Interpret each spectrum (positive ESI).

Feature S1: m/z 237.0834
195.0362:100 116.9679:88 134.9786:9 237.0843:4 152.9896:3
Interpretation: Probably not a sample metabolite as such: calcium adduct ion, CaC8H21O3S+. Confidence 0.93. Observed at 1546 s.

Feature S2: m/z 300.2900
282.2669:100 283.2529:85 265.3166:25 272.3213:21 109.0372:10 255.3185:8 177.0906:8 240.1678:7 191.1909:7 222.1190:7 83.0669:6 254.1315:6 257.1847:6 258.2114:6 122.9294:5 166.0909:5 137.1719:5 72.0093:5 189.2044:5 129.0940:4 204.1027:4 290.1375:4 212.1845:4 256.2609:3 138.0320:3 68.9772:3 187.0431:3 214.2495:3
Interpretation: Ion formula probably C18H38NO2+. Some main peaks are unassigned, so the spectrum may be mixed. Observed at 1556 s.

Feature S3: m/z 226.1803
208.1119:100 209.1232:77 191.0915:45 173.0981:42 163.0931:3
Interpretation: Composition C13H24NO2+; not identified further. This scan alone may not settle the call. Some main peaks are unassigned, so the spectrum may be mixed. Observed at 1559 s.

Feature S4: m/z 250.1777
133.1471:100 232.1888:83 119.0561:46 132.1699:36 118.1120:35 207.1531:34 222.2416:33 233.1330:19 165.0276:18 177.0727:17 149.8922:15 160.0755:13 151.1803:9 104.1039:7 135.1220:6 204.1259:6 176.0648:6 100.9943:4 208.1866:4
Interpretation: Composition C13H25NNaO2+; not identified further. Another ion of the same compound would help confirm this. Some main peaks are unassigned, so the spectrum may be mixed. Observed at 1565 s.

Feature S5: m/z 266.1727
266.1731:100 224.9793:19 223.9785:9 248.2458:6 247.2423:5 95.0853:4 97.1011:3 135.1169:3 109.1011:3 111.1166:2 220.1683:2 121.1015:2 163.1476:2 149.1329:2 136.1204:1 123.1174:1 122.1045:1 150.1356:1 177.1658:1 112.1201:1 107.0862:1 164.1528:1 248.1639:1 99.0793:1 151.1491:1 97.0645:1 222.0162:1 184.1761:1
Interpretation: Precursor loses CH2O2 to 220.1683. Ion formula probably C13H25NNaO3+. Another ion of the same compound would help confirm this. Observed at 1573 s.

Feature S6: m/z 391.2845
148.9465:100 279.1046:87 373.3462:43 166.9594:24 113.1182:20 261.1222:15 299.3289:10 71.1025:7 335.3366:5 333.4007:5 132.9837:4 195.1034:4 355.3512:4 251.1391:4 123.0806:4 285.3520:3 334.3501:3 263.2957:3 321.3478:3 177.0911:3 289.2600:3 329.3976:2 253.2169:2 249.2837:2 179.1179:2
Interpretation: Ion formula probably C24H39O4+. This scan alone may not settle the call. Some main peaks are unassigned, so the spectrum may be mixed. Observed at 1575 s.

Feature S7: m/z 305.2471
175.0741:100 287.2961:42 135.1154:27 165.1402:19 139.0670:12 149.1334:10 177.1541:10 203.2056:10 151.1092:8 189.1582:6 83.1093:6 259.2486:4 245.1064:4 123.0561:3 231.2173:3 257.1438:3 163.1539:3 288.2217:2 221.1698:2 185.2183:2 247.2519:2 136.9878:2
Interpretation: Composition C20H33O2+; not identified further. This scan alone may not settle the call. Some main peaks are unassigned, so the spectrum may be mixed. Observed at 1577 s.

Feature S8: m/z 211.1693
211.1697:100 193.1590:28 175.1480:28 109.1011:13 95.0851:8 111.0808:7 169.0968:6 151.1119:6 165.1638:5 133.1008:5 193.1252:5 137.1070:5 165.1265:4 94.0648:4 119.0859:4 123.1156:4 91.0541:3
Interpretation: Precursor loses H2O to 193.1590, 2 H2O to 175.1480, CH2O2 to 165.1638, C2H6O to 165.1265. Likely formula C13H22O2 ([M+H]+, ion C13H23O2+). Confidence 0.88. Observed at 1578 s.

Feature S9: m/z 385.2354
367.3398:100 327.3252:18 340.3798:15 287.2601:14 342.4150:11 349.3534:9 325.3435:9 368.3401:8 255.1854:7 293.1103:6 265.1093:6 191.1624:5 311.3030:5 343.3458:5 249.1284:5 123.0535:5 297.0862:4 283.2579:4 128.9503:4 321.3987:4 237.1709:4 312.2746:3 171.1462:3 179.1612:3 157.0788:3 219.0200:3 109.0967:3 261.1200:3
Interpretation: Ion formula probably C22H34NaO4+. This scan alone may not settle the call. Some main peaks are unassigned, so the spectrum may be mixed. Observed at 1584 s.

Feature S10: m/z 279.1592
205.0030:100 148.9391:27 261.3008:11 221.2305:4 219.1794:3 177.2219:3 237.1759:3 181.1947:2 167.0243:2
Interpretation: Composition C16H23O4+; not identified further. This scan alone may not settle the call. Some main peaks are unassigned, so the spectrum may be mixed. Observed at 1593 s.

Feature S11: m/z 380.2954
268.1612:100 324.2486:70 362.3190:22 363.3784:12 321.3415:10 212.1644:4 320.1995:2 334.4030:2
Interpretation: Composition C26H38NO+; not identified further. This scan alone may not settle the call. Some main peaks are unassigned, so the spectrum may be mixed. Observed at 1597 s.

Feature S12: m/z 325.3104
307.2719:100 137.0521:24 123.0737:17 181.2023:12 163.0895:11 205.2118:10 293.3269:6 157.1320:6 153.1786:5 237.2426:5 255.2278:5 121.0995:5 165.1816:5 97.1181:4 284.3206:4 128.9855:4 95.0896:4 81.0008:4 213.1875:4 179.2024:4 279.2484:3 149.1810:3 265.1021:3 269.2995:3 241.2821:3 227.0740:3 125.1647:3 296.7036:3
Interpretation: Composition C21H41O2+; not identified further. This scan alone may not settle the call. Some main peaks are unassigned, so the spectrum may be mixed. Observed at 1602 s.

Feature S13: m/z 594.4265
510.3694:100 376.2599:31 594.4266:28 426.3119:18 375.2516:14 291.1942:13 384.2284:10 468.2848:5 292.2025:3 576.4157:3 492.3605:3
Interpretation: Tentative formulas, best first: C36H56N3O4+ (100% of fragment height). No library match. Observed at 1605 s.

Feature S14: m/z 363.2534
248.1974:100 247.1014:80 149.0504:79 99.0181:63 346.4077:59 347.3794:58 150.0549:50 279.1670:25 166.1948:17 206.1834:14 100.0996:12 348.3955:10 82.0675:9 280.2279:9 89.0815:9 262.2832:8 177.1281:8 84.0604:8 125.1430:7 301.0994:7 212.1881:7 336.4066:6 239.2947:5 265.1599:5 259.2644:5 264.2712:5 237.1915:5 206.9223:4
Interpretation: Ion formula probably C22H35O4+. This scan alone may not settle the call. Some main peaks are unassigned, so the spectrum may be mixed. Observed at 1607 s.

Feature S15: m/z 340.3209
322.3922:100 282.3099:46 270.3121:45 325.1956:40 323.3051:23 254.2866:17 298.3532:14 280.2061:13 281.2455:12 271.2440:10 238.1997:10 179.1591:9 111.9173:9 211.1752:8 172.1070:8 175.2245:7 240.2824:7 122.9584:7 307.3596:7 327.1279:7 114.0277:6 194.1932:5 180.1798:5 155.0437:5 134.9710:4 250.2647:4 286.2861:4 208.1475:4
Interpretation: Ion formula probably C21H42NO2+. Some main peaks are unassigned, so the spectrum may be mixed. Observed at 1611 s.

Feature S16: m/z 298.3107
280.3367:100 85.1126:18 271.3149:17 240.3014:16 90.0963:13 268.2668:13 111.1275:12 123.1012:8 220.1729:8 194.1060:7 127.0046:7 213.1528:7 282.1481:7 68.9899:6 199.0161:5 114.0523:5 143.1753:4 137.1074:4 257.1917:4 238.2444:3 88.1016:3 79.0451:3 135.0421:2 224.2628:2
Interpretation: Composition C19H40NO+; not identified further. Some main peaks are unassigned, so the spectrum may be mixed. Observed at 1619 s.

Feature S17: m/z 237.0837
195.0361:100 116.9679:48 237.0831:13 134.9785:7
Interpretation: Probably not a sample metabolite as such: calcium adduct ion, CaC8H21O3S+. Confidence 0.93. Observed at 1619 s.

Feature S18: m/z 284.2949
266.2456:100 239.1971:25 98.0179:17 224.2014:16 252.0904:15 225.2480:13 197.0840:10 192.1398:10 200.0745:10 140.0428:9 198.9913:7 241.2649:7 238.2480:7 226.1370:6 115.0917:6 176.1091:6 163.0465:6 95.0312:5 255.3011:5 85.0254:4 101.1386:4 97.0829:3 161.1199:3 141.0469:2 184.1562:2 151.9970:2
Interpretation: Ion formula probably C18H38NO+. Some main peaks are unassigned, so the spectrum may be mixed. Observed at 1622 s.

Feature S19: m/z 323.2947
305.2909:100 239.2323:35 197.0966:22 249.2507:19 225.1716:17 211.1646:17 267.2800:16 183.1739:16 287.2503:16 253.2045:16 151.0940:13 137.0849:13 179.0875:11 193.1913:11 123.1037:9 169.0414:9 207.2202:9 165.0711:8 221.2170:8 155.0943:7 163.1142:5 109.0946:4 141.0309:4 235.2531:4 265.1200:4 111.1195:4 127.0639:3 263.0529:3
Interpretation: Composition C21H39O2+; not identified further. This scan alone may not settle the call. Some main peaks are unassigned, so the spectrum may be mixed. Observed at 1625 s.

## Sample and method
Source: Homo sapiens
Instrument: LTQ Orbitrap Velos
Sample metadata: treatment: icMERS-CoV infection; material: primary lung fibroblasts; method: lipidomics LC-MS/MS, positive mode, HSS T3, LTQ Orbitrap Velos; time: 0 h
Study: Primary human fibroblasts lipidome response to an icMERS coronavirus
